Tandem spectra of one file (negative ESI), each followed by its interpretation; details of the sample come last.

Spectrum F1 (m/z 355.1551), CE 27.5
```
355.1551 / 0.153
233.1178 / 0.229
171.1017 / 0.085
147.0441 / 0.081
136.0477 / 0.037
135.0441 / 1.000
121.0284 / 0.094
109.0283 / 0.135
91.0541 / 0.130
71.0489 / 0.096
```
Likely formula C21H24O5 ([M-H]-, ion C21H23O5-).

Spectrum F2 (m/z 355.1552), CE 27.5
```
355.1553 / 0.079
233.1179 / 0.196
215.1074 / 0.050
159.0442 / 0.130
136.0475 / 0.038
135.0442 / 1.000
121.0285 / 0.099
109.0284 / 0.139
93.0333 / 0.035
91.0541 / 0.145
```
Likely formula C21H24O5 ([M-H]-, ion C21H23O5-).

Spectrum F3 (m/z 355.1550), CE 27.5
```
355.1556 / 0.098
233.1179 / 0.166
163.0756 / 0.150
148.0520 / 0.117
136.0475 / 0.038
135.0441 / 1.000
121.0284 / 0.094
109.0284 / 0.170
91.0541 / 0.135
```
Likely formula C21H24O5 ([M-H]-, ion C21H23O5-).

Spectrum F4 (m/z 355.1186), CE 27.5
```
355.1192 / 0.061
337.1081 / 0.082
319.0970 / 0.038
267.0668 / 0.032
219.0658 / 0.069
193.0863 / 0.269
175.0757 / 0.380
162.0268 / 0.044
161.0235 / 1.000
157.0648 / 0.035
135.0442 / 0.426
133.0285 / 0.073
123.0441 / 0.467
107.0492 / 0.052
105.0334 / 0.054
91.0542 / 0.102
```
Composition C20H19O6-; not identified further.

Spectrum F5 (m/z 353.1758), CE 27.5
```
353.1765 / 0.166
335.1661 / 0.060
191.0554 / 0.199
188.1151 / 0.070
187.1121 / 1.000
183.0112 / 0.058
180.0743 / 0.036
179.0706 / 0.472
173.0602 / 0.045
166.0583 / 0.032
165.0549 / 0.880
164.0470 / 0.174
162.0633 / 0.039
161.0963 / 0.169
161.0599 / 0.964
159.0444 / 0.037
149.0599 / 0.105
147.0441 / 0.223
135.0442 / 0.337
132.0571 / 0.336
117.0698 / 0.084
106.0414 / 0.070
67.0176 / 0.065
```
Composition C22H25O4-; not identified further.

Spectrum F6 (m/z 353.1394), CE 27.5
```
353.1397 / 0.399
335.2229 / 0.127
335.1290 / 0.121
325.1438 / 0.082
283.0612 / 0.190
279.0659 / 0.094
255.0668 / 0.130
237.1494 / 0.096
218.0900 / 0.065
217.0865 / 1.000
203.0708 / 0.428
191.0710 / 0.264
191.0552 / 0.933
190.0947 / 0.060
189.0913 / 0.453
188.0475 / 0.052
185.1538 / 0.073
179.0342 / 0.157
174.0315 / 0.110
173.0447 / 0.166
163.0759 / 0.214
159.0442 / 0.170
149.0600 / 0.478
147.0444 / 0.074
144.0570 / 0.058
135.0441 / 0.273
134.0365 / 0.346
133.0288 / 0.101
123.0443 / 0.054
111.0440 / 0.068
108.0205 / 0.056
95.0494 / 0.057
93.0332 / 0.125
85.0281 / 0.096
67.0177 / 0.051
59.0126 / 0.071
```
Likely formula C21H22O5 ([M-H]-, ion C21H21O5-).

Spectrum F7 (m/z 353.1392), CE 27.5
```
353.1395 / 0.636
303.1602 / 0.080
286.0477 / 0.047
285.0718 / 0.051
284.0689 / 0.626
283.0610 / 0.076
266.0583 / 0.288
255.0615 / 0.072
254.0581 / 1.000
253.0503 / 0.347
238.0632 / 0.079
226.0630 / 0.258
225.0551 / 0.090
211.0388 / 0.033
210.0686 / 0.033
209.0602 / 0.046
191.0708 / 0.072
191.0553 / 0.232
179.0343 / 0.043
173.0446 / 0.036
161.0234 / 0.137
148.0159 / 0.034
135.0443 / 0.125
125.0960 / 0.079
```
Likely formula C21H22O5 ([M-H]-, ion C21H21O5-).
Annotated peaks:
  m/z 353.1395 C21H21O5- precursor
  m/z 284.0689 C16H12O5-•
  m/z 283.0610 C16H11O5- (loss of C5H10)
  m/z 266.0583 C16H10O4-•
  m/z 254.0581 C15H10O4-•
  m/z 253.0503 C15H9O4-
  m/z 226.0630 C14H10O3-•
  m/z 225.0551 C14H9O3-
  m/z 209.0602 C14H9O2-
  m/z 191.0708 C11H11O3-
  m/z 179.0343 C9H7O4-

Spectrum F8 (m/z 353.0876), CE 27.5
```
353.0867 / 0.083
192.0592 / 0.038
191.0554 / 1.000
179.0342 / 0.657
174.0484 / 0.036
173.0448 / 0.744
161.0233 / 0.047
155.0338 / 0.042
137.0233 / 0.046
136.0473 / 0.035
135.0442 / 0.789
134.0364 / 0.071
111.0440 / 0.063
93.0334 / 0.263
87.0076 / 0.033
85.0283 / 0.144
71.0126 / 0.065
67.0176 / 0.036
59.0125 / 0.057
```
Best ion formula, uncertain: C16H17O9-. This spectrum alone may not be enough to confirm it.

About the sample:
Species named by the depositors: Morus alba
Acquired on: Q Exactive
Title: Reference metabolome of Morus alba, several tissues, redundant spectra removed
